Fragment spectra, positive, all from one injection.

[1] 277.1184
strong (>30%): 120.080 [C8H10N+]
medium (5-30%): 84.045 [C4H6NO+] 93.078 103.054 [C8H7+] 121.085 186.092 [C12H12NO+ (loss of C2H5NO3)] 231.110 233.135
weak (<5%): 84.083 92.052 110.074 130.063 131.977 149.022 153.068 174.111 178.032 180.018 204.124 214.878 218.113 236.161
-> Ion C14H17N2O4+, likely [M+H]+ of C14H16N2O4; structure open. Class: Carboxylic acids and derivatives. Estimated probability 0.84. RT 2.1 min.
Candidates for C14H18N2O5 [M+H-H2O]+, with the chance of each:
Glutamylphenylalanine, NC(CCC(=O)NC(Cc1ccccc1)C(=O)O)C(=O)O, p=0.12
something else, p=0.88

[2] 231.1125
strong (>30%): 130.065 [C9H8N+ indolylmethyl (quinolinium)] 143.072 [C10H9N+•] 158.096 [C11H12N+ (loss of C2H3NO2)]
medium (5-30%): 118.067 141.069 [C11H9+ (loss of C2H6N2O2)] 144.080 154.062 156.082 [C11H10N+ (loss of C2H5NO2)] 157.089 [C11H11N+•] 159.099 167.072 [C12H9N+•] 168.080 [C12H10N+ (loss of CH5NO2)] 169.087 172.076 [C11H10NO+ (loss of C2H5NO)] 202.076 214.088
weak (<5%): 131.068 142.071 146.065 184.064 186.072 196.078
-> Likely Tetrahydroharman-3-carboxylic acid, CC1NC(C(=O)O)Cc2c1[nH]c1ccccc21 (C13H14N2O2, [M+H]+). Class: Harmala alkaloids. This scan alone may not settle the call. Estimated probability 0.80. RT 2.2 min.
Candidates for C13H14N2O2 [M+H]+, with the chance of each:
Tetrahydroharman-3-carboxylic acid, CC1NC(C(=O)O)Cc2c1[nH]c1ccccc21, p=0.80
something else, p=0.20

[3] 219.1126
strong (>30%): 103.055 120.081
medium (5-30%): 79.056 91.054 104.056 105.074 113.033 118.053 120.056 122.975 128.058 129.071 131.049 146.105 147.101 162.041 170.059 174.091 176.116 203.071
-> Ion formula C12H15N2O2+; adduct and structure open. This scan alone may not settle the call. RT 2.4 min.

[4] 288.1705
strong (>30%): 156.080 [C11H10N+] 168.083 183.092 [C12H11N2+] 229.096
medium (5-30%): 129.071 130.067 144.083 155.071 157.083 169.079 170.057 170.096 [C12H12N+] 184.028 185.106 [C12H13N2+] 194.058 230.103
weak (<5%): 84.967 166.062 191.029 195.061 198.101 251.138
-> Ion C16H22N3O2+, likely [M+H]+ of C16H21N3O2; structure open. This scan alone may not settle the call. Estimated probability 0.73. RT 2.6 min.

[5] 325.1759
strong (>30%): 207.111 225.123 [C11H17N2O3+] 325.175 [C16H25N2O5+ precursor]
medium (5-30%): 124.061 [C3H10NO4+] 125.070 [C6H9N2O+] 126.055 [C6H8NO2+] 307.168
weak (<5%): 121.030 136.079 138.081 146.078 151.101 163.086 [C9H11N2O+] 179.117 181.098 [C9H13N2O2+] 204.008 222.115 225.169 226.131 [C11H18N2O3+•] 232.102 233.084 310.095
-> Ion C16H25N2O5+, likely [M+H]+ of C16H24N2O5; structure open. This scan alone may not settle the call. Estimated probability 0.73. RT 2.7 min.

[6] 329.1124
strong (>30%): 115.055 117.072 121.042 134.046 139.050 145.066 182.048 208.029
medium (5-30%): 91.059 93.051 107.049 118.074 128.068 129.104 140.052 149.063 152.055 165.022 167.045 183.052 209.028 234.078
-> Small ions: 139.050 C6H7N2O2+, 134.046 C5H4N5+, 107.049 C7H7O+. RT 2.7 min.

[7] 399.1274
strong (>30%): 399.128 [C17H20N4NaO6+ precursor]
medium (5-30%): 101.074 108.050 110.069 [C3H9N3Na+] 112.111 113.114 120.082 130.084 136.076 [C8H10NO+] 159.092 [C10H11N2+] 163.054 [C13H7+] 172.004 193.106 [C7H14N4NaO+] 211.110 212.100 [C7H15N3NaO3+] 242.033 244.094 [C12H15NNaO3+] 279.082 [C10H14N3NaO5+•] 280.094 [C15H15NNaO3+] 290.152 355.169 356.120
-> [M+Na]+ of C17H20N4O6; best candidate, uncertain: Riboflavin, Cc1cc2nc3c(=O)[nH]c(=O)nc-3n(CC(O)C(O)C(O)CO)c2cc1C. This scan alone may not settle the call. Estimated probability 0.54. RT 2.8 min.
Candidates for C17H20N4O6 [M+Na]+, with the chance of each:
Riboflavin, Cc1cc2nc3c(=O)[nH]c(=O)nc-3n(CC(O)C(O)C(O)CO)c2cc1C, p=0.54
something else, p=0.46

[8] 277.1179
strong (>30%): 120.081 [C8H10N+]
medium (5-30%): 91.055 [C7H7+] 103.054 [C8H7+] 104.059 110.037 112.990 119.070 [C5H11O3+] 121.092 122.065 131.048 134.092 136.077 137.058 166.086 [C9H12NO2+] 177.106 186.091 [C12H12NO+ (loss of C2H5NO3)] 205.047 219.060 261.126 263.316
weak (<5%): 125.108 [C7H13N2+] 151.009
-> Ion C14H17N2O4+, likely [M+H]+ of C14H16N2O4; structure open. Class: Carboxylic acids and derivatives. Estimated probability 0.74. RT 2.8 min.
Candidates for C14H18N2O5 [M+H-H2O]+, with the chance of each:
Glutamylphenylalanine, NC(CCC(=O)NC(Cc1ccccc1)C(=O)O)C(=O)O, p=0.11
Aspartame, COC(=O)C(Cc1ccccc1)NC(=O)C(N)CC(=O)O, p=0.05
something else, p=0.84

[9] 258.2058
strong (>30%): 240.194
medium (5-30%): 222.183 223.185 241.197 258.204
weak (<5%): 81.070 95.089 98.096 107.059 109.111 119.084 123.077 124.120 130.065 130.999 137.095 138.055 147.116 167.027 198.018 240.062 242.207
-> Ion formula C14H28NO3+; adduct and structure open. This scan alone may not settle the call. RT 2.9 min.

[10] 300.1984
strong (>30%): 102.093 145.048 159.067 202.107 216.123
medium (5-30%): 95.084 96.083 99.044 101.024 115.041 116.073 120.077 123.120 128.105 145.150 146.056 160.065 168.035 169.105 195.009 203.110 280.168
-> Small ions: 99.044 C5H7O2+. RT 2.9 min.

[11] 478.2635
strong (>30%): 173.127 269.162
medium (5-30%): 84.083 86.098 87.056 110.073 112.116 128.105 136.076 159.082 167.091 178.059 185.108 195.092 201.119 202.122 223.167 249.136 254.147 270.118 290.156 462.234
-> Small ions: 136.076 C8H10NO+, 87.056 C3H7N2O+. Commonly read as 136.076 (tyrosine immonium), though other structures fit. RT 3.0 min.

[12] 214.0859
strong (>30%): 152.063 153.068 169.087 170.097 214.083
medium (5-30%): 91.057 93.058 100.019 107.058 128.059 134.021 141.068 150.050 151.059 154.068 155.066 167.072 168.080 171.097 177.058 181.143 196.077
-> Ion formula C13H12NO2+; adduct and structure open. Another ion of the same compound would help confirm this. RT 3.0 min.

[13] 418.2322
strong (>30%): 162.091 [C10H12NO+] 275.174
medium (5-30%): 86.098 112.112 [C7H14N+] 120.081 [C8H10N+] 163.099 [C10H13NO+•] 186.166 204.136 305.145
weak (<5%): 139.055 [C11H7+] 144.081 191.115 200.140 [C9H18N3O2+] 226.998 236.042 252.132 257.057 285.124 [C16H17N2O3+] 290.162 303.172 318.138 347.079
-> Ion C22H32N3O5+, likely [M+H]+ of C22H31N3O5; structure open. Class: Carboxylic acids and derivatives. This scan alone may not settle the call. Estimated probability 0.72. RT 3.1 min.

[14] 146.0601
strong (>30%): 91.055 [C7H7+ (loss of C2HNO)] 117.057 [C8H7N+•] 118.065 [C8H8N+ (loss of CO)]
medium (5-30%): 89.040 90.048 92.057 106.068 119.071
weak (<5%): 84.084 93.060 130.066 131.059 146.059 [C9H8NO+ precursor]
-> Ion formula C9H8NO+; adduct and structure open. Class: Indoles and derivatives. This scan alone may not settle the call. Estimated probability 0.98. RT 3.1 min.

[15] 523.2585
strong (>30%): 153.103 [C8H13N2O+] 201.105 [C9H17N2OS+] 211.145 [C11H19N2O2+] 229.102 [C18H13+] 313.122 410.173
medium (5-30%): 104.055 129.102 [C6H13N2O+] 136.074 167.151 181.028 182.084 [C6H16NO3S+] 183.148 [C10H19N2O+] 209.093 [C10H13N2O3+] 212.150 244.096 283.722 317.163 [C13H25N4O3S+] 369.142 411.170 [C18H27N4O5S+] 456.132 523.262 [C25H39N4O6S+ precursor]
-> Tentative composition C25H39N4O6S+. Estimated probability 0.80. RT 3.1 min.
Candidates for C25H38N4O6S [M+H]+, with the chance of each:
CSCCC(NC(=O)C1CCCN1C(=O)C(N)CC(C)C)C(=O)NC(Cc1ccc(O)cc1)C(=O)O (in silico), p=0.04
CSCCC(N)C(=O)N1CCCC1C(=O)NC(CC(C)C)C(=O)NC(Cc1ccc(O)cc1)C(=O)O (in silico), p=0.04
CCC(C)C(N)C(=O)N1CCCC1C(=O)NC(CCSC)C(=O)NC(Cc1ccc(O)cc1)C(=O)O (in silico), p=0.03
something else, p=0.89

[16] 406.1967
strong (>30%): 146.096 [C10H12N+]
medium (5-30%): 84.083 98.098 120.083 147.099 170.081 [C8H12NO3+] 174.129 [C12H16N+] 245.163 278.159 307.131
weak (<5%): 129.069 [C10H9+] 149.060 [C9H9O2+] 159.090 169.075 [C11H9N2+] 175.092 193.081 [C6H13N2O5+] 197.107 197.122 204.103 225.120 230.129 282.121
-> Tentative composition C20H28N3O6+. Estimated probability 0.62. RT 3.2 min.

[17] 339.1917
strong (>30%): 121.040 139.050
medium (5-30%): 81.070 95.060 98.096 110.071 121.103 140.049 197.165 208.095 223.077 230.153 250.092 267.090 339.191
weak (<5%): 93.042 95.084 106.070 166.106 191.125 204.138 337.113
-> Ranked ion formulas (unconfirmed): C17H27N2O5+ 0.09. Small ions: 139.050 C6H7N2O2+, 98.096 C6H12N+, 95.060 C5H7N2+, 81.070 C6H9+. RT 3.2 min.

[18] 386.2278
strong (>30%): 112.112 [C7H14N+]
medium (5-30%): 86.098 113.116 116.071 [C5H10NO2+] 120.084 129.104 139.058 142.088 146.061 [C9H8NO+] 153.101 174.109 178.083 197.203 225.199 226.202 238.084 244.165 252.112 272.128 [C16H18NO3+] 273.142 273.180 [C13H25N2O4+] 298.142 [C15H22O6+•]
-> Tentative composition C18H32N3O6+. This scan alone may not settle the call. Estimated probability 0.72. RT 3.2 min.

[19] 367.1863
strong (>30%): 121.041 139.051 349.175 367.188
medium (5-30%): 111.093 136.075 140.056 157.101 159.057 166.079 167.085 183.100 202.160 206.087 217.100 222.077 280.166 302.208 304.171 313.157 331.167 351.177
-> Neutral losses: 2 H2O to 331.167. Small ions: 157.101 C12H13+, 139.051 C6H7N2O2+. RT 3.3 min.

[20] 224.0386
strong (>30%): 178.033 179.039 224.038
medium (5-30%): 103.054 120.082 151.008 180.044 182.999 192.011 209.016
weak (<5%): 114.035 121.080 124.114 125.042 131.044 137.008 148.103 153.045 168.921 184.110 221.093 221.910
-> Neutral losses: CH2O2 to 178.033. Small ions: 103.054 C8H7+. RT 3.3 min.

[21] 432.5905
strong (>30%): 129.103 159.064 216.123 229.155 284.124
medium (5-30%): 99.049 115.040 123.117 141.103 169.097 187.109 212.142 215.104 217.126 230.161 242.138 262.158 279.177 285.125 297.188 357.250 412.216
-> Small ions: 141.103 C7H13N2O+, 123.117 C9H15+. RT 3.4 min.

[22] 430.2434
strong (>30%): 159.065 [C7H11O4+] 216.123 [C10H18NO4+]
medium (5-30%): 102.091 [C5H12NO+] 115.039 [C5H7O3+] 123.117 [C9H15+] 129.102 141.103 160.066 176.091 187.107 201.121 209.127 217.125 226.156 229.157 254.149 284.124 285.123 297.193 397.210 412.220 430.243 [C21H36NO8+ precursor]
-> [M+H]+ of C21H35NO8; best candidate, uncertain: COC(=O)CCC(=O)OCCN1C(C)(C)CC(OC(=O)CCC(=O)OC)CC1(C)C. Class: Carboxylic acids and derivatives. This scan alone may not settle the call. Estimated probability 0.62. RT 3.4 min.
Candidates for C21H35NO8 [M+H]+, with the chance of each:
COC(=O)CCC(=O)OCCN1C(C)(C)CC(OC(=O)CCC(=O)OC)CC1(C)C, p=0.62
something else, p=0.38

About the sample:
Sample origin: Mus musculus
Mass spectrometer: impact
Material: caecum tissue
Method: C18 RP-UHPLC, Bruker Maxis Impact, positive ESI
Extract: methanol-water (1:1)
Health: healthy
Project: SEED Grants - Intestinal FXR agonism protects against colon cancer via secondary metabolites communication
Keywords: SEED Grants, Mouse, GNPS, Metabolomics
